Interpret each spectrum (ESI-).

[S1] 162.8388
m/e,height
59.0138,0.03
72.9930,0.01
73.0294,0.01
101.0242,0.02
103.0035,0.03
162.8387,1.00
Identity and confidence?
Unassigned. tR 0.7 min. Energy setting: 30.

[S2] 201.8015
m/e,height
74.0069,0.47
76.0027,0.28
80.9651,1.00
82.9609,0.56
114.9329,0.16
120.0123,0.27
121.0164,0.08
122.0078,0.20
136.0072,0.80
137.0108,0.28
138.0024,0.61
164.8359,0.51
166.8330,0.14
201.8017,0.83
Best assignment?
Likely inorganic or metal-containing ion. A better scan would help confirm this. The spectrum may be mixed. tR 0.7 min. Energy setting: 30.

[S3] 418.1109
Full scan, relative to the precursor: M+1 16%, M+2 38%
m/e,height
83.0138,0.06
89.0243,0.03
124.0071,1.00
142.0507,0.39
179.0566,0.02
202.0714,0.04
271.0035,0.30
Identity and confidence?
Ranked ion formulas (unconfirmed): C24H20NO4S-, score 0.52. Top candidate: [M-H]- of C24H21NO4S. Assuming C24H20NO4S-: peaks explained: 142.0507 C6H8NO3-, 124.0071 C2H6NO3S-, 83.0138 C4H3O2-. tR 0.7 min. Energy setting: 30.

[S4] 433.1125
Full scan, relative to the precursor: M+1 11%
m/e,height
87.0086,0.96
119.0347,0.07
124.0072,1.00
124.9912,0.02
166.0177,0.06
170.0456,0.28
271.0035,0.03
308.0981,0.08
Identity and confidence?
Ranked ion formulas (unconfirmed): C15H22N4O9P-, score 0.47. tR 0.7 min. Energy setting: 30.

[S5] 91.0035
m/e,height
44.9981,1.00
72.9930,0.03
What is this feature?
The ion is C2H3O4-. This ion alone may not settle the call. tR 0.7 min. Energy setting: 30.
Assigned peaks: 44.9981 = CHO2- loss of CH2O2

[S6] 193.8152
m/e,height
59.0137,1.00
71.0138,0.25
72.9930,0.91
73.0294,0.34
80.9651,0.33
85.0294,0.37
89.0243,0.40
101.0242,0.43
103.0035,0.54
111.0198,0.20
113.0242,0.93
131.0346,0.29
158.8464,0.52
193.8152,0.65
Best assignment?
No annotation. The spectrum may be mixed. tR 0.7 min. Energy setting: 30.

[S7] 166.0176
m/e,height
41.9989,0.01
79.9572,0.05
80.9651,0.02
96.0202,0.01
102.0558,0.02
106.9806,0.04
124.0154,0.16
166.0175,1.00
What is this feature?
Not annotated. tR 0.7 min. Energy setting: 30.

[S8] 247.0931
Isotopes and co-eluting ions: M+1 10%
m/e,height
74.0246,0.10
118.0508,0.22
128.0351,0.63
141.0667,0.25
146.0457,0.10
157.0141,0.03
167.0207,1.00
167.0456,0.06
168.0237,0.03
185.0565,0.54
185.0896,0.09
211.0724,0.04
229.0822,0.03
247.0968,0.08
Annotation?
The ion is C9H15N2O6-. Likely class: Carboxylic acids and derivatives. tR 0.7 min. Energy setting: 30.
Assigned peaks: 211.0724 = C9H11N2O4- loss of 2 H2O; 185.0565 = C7H9N2O4- loss of C2H6O2; 167.0456 = C7H7N2O3- loss of C2H8O3; 146.0457 = C5H8NO4-; 141.0667 = C6H9N2O2-; 128.0351 = C5H6NO3-; 118.0508 = C4H8NO3-; 74.0246 = C2H4NO2-

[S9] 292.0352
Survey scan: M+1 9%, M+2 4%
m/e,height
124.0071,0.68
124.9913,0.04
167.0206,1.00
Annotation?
The ion is C8H16Cl2NO6-. This ion alone may not settle the call. tR 0.7 min. Energy setting: 30.

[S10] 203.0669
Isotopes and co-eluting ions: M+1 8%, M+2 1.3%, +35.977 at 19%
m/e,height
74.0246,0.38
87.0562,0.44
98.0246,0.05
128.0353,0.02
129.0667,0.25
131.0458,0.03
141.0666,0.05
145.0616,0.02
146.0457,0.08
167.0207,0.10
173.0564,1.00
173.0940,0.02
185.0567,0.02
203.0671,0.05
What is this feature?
Tentatively 2-[[(2S)-2-acetamido-3-hydroxypropanoyl]amino]acetic acid, CC(=O)NC(CO)C(=O)NCC(=O)O or a related isomer (C7H12N2O5, [M-H]-). Likely class: Carboxylic acids and derivatives. tR 0.7 min. Energy setting: 30.
Structure candidates for C7H12N2O5 [M-H]-, most likely first: 2-[[(2S)-2-acetamido-3-hydroxypropanoyl]amino]acetic acid, CC(=O)NC(CO)C(=O)NCC(=O)O: 0.53; 2-[(2-acetamidoacetyl)amino]-3-hydroxypropanoic acid, CC(=O)NCC(=O)NC(CO)C(=O)O: 0.04; something else: 0.43
Assigned peaks: 203.0671 = precursor; 173.0564 = C6H9N2O4- loss of CH2O; 146.0457 = C5H8NO4- loss of C2H3NO; 141.0666 = C6H9N2O2- loss of CH2O3; 129.0667 = C5H9N2O2- loss of C2H2O3; 98.0246 = C4H4NO2-; 87.0562 = C3H7N2O-; 74.0246 = C2H4NO2-

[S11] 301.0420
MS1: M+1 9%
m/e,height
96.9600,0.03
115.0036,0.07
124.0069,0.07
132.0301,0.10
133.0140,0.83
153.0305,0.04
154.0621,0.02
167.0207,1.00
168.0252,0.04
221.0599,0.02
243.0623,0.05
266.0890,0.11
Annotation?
Best ion formula, uncertain: C8H14NO9S-. The selected precursor is its M+1 isotope peak. tR 0.7 min. Energy setting: 30.

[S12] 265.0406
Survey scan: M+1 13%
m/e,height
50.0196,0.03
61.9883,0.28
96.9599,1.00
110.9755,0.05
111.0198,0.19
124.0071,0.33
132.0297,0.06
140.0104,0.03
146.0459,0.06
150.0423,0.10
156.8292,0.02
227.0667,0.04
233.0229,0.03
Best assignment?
The ion is C9H12ClN2O5-. The selected precursor is its M+2 isotope peak. tR 0.7 min. Energy setting: 30.

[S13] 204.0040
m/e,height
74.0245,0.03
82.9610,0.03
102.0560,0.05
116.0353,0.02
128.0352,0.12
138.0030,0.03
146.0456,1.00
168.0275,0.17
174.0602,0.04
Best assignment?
Precursor loses HCl to 168.0275. tR 0.7 min. Energy setting: 30.

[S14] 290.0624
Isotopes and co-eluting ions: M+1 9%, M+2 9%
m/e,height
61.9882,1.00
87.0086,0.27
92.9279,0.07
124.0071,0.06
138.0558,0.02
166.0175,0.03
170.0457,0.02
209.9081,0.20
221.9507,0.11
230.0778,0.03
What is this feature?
Ranked ion formulas (unconfirmed): C9H12N3O8-, score 0.81. tR 0.7 min. Energy setting: 30.

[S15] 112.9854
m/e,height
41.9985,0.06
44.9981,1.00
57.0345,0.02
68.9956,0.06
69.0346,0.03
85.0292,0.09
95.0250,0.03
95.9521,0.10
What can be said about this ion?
Best ion formula, uncertain: C2F3O2-. Much of the strong signal is not assigned to this ion. tR 0.8 min. Energy setting: 30.

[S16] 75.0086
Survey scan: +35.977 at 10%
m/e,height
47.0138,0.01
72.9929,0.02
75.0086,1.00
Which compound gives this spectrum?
Best ion formula, uncertain: C2H3O3-. Possibly formed in the source. tR 0.8 min. Energy setting: 30.

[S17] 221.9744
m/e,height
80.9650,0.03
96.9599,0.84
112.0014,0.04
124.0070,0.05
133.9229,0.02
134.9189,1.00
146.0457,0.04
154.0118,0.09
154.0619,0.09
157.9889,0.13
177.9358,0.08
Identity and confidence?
Likely inorganic or metal-containing ion. The spectrum may be mixed. tR 0.8 min. Energy setting: 30.

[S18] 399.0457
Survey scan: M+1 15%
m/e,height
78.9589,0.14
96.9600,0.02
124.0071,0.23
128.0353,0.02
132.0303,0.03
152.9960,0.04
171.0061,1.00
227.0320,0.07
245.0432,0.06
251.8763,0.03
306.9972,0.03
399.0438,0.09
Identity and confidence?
[M-H]- of C9H22O13P2; best candidate, uncertain: bis(glycerophospho)glycerol, O=P(O)(OCC(O)CO)OCC(O)COP(=O)(O)OCC(O)CO. tR 0.8 min. Energy setting: 30.
Structure candidates for C9H22O13P2 [M-H]-, most likely first: bis(glycerophospho)glycerol, O=P(O)(OCC(O)CO)OCC(O)COP(=O)(O)OCC(O)CO: 0.62; O=P(O)(OCC(O)CO)OP(=O)(OCC(O)CO)OCC(O)CO: 0.03; something else: 0.35
Assigned peaks: 399.0438 = precursor; 245.0432 = C6H14O8P-; 227.0320 = C6H12O7P-; 171.0061 = C3H8O6P-; 152.9960 = C3H6O5P-; 78.9589 = O3P-

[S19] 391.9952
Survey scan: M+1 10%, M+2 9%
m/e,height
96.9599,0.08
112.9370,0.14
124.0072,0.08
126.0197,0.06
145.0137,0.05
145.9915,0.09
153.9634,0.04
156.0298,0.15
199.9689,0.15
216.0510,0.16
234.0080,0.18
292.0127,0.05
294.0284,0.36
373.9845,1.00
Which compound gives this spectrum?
Best ion formula, uncertain: C9H14NO12S2-. tR 0.9 min. Energy setting: 30.
Assigned peaks: 373.9845 = C9H12NO11S2- loss of H2O; 294.0284 = C9H12NO8S- loss of H2O4S; 292.0127 = C9H10NO8S- loss of H4O4S; 234.0080 = C7H8NO6S-; 216.0510 = C8H10NO6-; 156.0298 = C6H6NO4-; 145.9915 = C4H4NO3S-; 145.0137 = C5H5O5-; 126.0197 = C5H4NO3-; 124.0072 = C2H6NO3S-; 112.9370 = HO3S2-; 96.9599 = HO4S-

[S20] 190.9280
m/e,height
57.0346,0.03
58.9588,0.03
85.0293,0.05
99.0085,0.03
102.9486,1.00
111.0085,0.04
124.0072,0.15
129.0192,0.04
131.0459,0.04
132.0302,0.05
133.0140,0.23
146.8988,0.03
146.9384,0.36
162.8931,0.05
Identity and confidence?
Likely inorganic or metal-containing ion. A better scan would help confirm this. tR 0.9 min. Energy setting: 30.

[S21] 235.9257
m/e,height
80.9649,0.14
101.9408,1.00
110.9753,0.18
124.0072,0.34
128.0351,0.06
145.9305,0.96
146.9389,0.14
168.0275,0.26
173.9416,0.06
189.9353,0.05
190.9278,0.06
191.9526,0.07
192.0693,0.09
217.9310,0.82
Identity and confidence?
Likely inorganic or metal-containing ion. A better scan would help confirm this. The spectrum may be mixed. tR 0.9 min. Energy setting: 30.

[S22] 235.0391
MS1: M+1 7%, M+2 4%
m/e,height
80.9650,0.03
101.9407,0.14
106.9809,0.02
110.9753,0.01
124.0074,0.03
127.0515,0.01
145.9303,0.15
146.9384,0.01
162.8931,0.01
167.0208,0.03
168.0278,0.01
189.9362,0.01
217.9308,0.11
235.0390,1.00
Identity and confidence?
Likely inorganic or metal-containing ion. tR 0.9 min. Energy setting: 30.

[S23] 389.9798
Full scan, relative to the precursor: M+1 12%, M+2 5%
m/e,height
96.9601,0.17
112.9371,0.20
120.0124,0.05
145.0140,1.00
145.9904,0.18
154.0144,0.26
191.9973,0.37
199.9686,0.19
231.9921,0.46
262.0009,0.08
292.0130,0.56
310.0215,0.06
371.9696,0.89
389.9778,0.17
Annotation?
Best ion formula, uncertain: C9H12NO12S2-. tR 0.9 min. Energy setting: 30.
Assigned peaks: 389.9778 = precursor; 371.9696 = C9H10NO11S2- loss of H2O; 292.0130 = C9H10NO8S- loss of H2O4S; 231.9921 = C7H6NO6S-; 191.9973 = C5H6NO5S-; 154.0144 = C6H4NO4-; 145.9904 = C4H4NO3S-; 120.0124 = C3H6NO2S-; 112.9371 = HO3S2-; 96.9601 = HO4S-

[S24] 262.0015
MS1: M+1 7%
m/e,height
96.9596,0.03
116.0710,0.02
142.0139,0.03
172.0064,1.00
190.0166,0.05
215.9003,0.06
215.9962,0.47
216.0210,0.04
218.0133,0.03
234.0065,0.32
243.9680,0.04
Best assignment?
Best ion formula, uncertain: C8H8NO7S-. tR 0.9 min. Energy setting: 30.
Assigned peaks: 234.0065 = C7H8NO6S- loss of CO; 215.9962 = C7H6NO5S- loss of CH2O2; 172.0064 = C6H6NO3S- loss of C2H2O4

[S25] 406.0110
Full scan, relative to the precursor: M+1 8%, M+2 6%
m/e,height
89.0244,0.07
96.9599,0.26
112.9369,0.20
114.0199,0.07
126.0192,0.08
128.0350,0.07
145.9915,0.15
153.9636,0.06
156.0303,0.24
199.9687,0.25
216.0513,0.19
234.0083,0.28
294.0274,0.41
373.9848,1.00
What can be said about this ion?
Precursor loses CH4O to 373.9848. tR 0.9 min. Energy setting: 30.

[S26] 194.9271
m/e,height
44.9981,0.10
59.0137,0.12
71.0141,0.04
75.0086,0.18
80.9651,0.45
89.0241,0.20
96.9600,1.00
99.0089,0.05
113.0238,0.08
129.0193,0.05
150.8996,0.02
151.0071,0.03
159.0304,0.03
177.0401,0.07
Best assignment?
Likely inorganic or metal-containing ion. A better scan would help confirm this. The spectrum may be mixed. tR 0.9 min. Energy setting: 30.

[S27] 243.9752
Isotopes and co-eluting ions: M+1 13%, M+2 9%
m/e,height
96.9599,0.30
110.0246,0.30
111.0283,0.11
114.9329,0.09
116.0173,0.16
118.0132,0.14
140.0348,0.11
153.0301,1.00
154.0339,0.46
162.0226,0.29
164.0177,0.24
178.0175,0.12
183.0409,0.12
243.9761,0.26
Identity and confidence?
Precursor loses SO3 to 164.0177. tR 0.9 min. Energy setting: 30.

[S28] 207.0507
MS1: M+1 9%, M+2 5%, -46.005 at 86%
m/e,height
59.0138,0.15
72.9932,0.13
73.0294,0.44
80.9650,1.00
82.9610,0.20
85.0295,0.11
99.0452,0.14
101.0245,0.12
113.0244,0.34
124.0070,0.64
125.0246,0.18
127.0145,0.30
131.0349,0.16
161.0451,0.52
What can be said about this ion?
The ion is C7H11O7-. tR 0.9 min. Energy setting: 30.
Assigned peaks: 161.0451 = C6H9O5- loss of CH2O2; 131.0349 = C5H7O4- loss of C2H4O3; 125.0246 = C6H5O3- loss of CH6O4; 113.0244 = C5H5O3- loss of C2H6O4; 101.0245 = C4H5O3-; 99.0452 = C5H7O2-; 85.0295 = C4H5O2-; 73.0294 = C3H5O2-; 72.9932 = C2HO3-; 59.0138 = C2H3O2-

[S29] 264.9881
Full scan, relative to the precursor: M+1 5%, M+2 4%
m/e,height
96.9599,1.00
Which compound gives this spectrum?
Likely inorganic or metal-containing ion. A better scan would help confirm this. tR 0.9 min. Energy setting: 30.

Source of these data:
Organism: Mus musculus
Mass spectrometer: Thermo Orbitrap Exploris 120
Study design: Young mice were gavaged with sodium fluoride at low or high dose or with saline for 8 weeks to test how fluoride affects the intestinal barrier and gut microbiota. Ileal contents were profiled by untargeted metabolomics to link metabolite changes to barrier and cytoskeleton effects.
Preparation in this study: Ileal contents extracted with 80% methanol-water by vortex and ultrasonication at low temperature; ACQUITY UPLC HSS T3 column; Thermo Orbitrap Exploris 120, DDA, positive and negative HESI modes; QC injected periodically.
Sample: dose: 0 mg/kg; material: ileal contents; treatment: saline control (gavage); time: 8 weeks; strain: C57BL/6J; extract: 80% methanol-water
Title: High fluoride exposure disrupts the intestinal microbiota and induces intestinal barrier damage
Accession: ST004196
